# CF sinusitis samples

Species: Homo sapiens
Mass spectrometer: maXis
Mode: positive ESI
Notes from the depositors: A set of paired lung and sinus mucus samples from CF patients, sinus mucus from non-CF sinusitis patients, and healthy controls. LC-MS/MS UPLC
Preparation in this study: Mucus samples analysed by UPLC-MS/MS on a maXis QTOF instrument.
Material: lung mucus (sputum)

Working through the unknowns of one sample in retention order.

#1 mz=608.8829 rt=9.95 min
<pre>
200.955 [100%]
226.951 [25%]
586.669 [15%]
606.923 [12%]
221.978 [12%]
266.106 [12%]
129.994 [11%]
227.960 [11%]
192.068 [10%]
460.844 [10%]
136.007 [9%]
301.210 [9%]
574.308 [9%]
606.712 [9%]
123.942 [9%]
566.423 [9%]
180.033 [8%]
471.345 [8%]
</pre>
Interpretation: Reads as inorganic or metal-containing ion. (p = 0.65)

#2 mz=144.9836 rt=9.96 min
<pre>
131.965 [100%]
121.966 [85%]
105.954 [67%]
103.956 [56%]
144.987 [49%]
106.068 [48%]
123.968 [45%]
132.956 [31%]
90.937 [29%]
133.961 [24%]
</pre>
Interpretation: Reads as inorganic or metal-containing ion. (p = 0.80)

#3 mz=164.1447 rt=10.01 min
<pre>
135.105 [100%] = C9H13N+•
134.098 [62%] = C9H12N+ (loss of C2H6)
149.121 [40%] = C10H15N+•
120.085 [28%]
164.145 [27%] = C11H18N+ (precursor)
136.107 [24%]
105.068 [20%]
147.099 [20%]
148.113 [16%] = C10H14N+ (loss of CH4)
119.068 [15%]
121.092 [15%]
94.065 [14%] = C6H8N+ (loss of C5H10)
108.085 [14%]
106.067 [13%]
161.882 [10%]
162.135 [9%]
134.122 [7%]
</pre>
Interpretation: Ion C11H18N+, likely [M+H]+ of C11H17N; structure open. This scan alone may not settle the call. (p = 0.91)

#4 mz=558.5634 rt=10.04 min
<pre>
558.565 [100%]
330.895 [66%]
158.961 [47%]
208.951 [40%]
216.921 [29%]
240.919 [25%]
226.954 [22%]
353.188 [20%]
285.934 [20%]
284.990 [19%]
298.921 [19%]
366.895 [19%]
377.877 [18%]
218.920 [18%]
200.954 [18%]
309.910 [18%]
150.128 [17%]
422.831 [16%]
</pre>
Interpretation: Reads as inorganic or metal-containing ion. (p = 0.65)

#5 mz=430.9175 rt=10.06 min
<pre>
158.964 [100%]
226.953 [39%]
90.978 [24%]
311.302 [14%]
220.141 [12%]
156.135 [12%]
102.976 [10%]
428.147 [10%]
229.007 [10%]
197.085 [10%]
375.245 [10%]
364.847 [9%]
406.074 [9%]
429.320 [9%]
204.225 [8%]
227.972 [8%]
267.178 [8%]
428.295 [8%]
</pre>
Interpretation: Reads as inorganic or metal-containing ion. This scan alone may not settle the call. (p = 0.78)

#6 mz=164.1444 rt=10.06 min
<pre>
135.105 [100%] = C9H13N+•
134.097 [46%] = C9H12N+ (loss of C2H6)
107.075 [15%]
147.102 [11%]
122.090 [10%]
148.114 [10%]
120.082 [9%] = C8H10N+ (loss of C3H8)
136.108 [9%]
149.121 [9%]
106.072 [9%]
164.141 [9%]
150.121 [8%]
162.127 [8%]
151.096 [7%]
119.079 [7%]
136.082 [6%]
153.081 [5%]
93.070 [3%]
</pre>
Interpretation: Ion C11H18N+, likely [M+H]+ of C11H17N; structure open. This scan alone may not settle the call. (p = 0.91)

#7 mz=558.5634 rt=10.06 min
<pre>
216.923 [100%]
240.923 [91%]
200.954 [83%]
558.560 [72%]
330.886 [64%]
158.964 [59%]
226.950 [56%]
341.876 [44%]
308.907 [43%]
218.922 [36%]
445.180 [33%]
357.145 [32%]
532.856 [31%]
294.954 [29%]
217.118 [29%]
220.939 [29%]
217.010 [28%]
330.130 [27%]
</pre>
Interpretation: Reads as inorganic or metal-containing ion. (p = 0.65)

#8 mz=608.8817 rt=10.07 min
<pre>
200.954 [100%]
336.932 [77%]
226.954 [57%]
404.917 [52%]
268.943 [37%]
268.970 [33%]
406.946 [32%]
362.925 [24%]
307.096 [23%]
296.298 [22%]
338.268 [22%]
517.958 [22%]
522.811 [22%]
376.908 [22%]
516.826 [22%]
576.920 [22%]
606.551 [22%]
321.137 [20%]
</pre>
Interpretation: Reads as inorganic or metal-containing ion. (p = 0.65)

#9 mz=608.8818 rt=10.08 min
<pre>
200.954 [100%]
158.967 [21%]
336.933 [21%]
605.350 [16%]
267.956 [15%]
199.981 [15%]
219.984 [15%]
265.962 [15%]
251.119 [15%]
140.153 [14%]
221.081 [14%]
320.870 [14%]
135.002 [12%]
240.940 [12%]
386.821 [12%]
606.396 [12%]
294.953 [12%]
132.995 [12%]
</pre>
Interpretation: Reads as inorganic or metal-containing ion. (p = 0.65)

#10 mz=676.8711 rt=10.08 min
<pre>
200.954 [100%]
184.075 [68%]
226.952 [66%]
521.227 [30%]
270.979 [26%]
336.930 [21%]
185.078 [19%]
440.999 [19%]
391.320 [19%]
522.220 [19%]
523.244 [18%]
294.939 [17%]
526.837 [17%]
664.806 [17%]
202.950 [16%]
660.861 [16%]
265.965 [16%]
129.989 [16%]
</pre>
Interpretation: Reads as inorganic or metal-containing ion. (p = 0.65)

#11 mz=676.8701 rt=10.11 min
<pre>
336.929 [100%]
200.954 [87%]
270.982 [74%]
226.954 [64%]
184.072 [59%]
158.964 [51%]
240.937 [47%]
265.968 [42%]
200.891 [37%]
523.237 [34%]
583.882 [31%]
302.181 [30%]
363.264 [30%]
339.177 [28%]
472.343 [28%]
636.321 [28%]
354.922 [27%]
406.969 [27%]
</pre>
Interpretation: Reads as inorganic or metal-containing ion. (p = 0.65)

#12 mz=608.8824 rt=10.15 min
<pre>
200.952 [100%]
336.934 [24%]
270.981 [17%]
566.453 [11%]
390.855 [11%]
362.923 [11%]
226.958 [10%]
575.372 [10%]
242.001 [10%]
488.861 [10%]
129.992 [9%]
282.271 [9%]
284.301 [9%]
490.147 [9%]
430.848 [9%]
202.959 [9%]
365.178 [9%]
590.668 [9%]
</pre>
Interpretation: Reads as inorganic or metal-containing ion. (p = 0.65)

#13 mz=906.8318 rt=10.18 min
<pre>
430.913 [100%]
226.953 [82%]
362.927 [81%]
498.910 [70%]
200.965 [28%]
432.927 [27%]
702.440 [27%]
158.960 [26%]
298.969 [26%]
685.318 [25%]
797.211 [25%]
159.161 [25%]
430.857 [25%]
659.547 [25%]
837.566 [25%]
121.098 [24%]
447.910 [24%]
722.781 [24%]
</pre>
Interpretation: No annotation.

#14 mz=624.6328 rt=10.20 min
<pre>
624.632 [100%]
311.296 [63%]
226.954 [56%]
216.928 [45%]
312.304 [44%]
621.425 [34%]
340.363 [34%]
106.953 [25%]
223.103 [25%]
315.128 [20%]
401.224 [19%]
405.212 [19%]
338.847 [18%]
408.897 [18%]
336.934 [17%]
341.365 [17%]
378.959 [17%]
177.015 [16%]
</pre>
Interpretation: Best ion formula, uncertain: C40H82NO3+. Some main peaks are unassigned, so the spectrum may be mixed.

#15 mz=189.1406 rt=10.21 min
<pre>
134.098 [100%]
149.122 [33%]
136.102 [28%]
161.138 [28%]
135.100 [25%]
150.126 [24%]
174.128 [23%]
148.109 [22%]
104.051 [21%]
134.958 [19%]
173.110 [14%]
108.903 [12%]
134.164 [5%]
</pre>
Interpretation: Ion formula C12H17N2+; adduct and structure open. This scan alone may not settle the call.

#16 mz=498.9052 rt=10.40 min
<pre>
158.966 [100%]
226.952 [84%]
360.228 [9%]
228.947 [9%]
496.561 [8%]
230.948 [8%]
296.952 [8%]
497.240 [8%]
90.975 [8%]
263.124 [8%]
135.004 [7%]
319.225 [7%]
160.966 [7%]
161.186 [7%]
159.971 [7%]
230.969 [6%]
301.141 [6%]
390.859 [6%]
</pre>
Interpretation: Reads as inorganic or metal-containing ion. (p = 0.80)

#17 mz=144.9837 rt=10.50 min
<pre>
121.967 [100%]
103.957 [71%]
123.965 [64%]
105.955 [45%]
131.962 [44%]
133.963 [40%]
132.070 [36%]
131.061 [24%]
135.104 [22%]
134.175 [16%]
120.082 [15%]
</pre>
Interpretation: Reads as inorganic or metal-containing ion. (p = 0.80)

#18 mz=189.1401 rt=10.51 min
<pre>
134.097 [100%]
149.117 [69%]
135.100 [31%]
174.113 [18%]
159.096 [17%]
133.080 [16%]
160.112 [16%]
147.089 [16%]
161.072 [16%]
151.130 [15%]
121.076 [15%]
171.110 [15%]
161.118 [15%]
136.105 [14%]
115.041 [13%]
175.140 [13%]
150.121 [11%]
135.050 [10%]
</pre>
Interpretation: Ion formula C12H17N2+; adduct and structure open. This scan alone may not settle the call. Some main peaks are unassigned, so the spectrum may be mixed.

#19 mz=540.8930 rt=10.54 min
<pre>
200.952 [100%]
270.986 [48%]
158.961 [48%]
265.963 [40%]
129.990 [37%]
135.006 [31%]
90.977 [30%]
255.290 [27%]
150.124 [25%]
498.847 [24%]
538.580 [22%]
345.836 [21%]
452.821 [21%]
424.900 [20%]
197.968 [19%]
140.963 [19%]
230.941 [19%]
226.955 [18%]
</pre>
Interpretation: Reads as inorganic or metal-containing ion. (p = 0.65)

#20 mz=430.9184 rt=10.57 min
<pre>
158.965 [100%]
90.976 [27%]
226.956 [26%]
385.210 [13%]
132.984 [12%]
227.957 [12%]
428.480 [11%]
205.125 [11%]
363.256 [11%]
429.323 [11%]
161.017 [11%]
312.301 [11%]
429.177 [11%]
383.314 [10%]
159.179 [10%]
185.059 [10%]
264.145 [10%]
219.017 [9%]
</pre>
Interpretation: Reads as inorganic or metal-containing ion. This scan alone may not settle the call. (p = 0.75)

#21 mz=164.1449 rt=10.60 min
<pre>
135.105 [100%] = C9H13N+•
134.097 [81%] = C9H12N+ (loss of C2H6)
148.113 [27%] = C10H14N+ (loss of CH4)
136.105 [26%]
149.121 [25%] = C10H15N+•
107.073 [19%] = C7H9N+•
121.083 [18%]
146.096 [12%]
132.081 [11%]
120.082 [11%] = C8H10N+ (loss of C3H8)
135.129 [10%]
118.066 [10%]
133.096 [10%]
119.059 [8%]
162.105 [8%]
119.086 [7%] = C9H11+ (loss of C2H7N)
147.101 [7%]
136.014 [7%]
</pre>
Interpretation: Ion C11H18N+, likely [M+H]+ of C11H17N; structure open. This scan alone may not settle the call. (p = 0.91)

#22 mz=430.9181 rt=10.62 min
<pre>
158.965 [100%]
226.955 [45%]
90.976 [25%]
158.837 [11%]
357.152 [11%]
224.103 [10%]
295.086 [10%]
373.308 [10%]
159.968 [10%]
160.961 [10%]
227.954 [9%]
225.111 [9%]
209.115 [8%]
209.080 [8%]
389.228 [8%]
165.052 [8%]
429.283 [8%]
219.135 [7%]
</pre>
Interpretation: Reads as inorganic or metal-containing ion. This scan alone may not settle the call. (p = 0.77)

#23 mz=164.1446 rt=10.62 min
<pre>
134.097 [100%] = C9H12N+ (loss of C2H6)
135.104 [38%]
148.113 [24%] = C10H14N+ (loss of CH4)
136.109 [17%]
149.121 [15%] = C10H15N+•
164.144 [13%] = C11H18N+ (precursor)
120.082 [12%] = C8H10N+ (loss of C3H8)
94.069 [11%]
121.085 [10%]
110.061 [10%]
146.101 [9%]
150.125 [9%]
106.074 [8%]
124.073 [7%]
119.984 [7%]
132.086 [7%]
107.079 [7%]
133.092 [6%]
</pre>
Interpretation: Ion C11H18N+, likely [M+H]+ of C11H17N; structure open. This scan alone may not settle the call. (p = 0.91)

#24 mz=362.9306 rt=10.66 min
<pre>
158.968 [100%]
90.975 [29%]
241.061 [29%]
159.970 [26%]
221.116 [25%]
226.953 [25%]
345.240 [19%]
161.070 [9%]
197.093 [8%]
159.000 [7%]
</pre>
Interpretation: Reads as inorganic or metal-containing ion. (p = 0.80)

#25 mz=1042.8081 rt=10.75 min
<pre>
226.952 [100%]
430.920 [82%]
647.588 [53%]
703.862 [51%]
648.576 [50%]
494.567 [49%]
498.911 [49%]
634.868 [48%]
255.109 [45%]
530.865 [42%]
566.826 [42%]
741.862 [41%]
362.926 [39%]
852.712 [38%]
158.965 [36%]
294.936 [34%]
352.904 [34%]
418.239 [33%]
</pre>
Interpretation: Best ion formula, uncertain: C64H109NNaO8+. This ion alone may not settle the call. Some main peaks are unassigned, so the spectrum may be mixed.
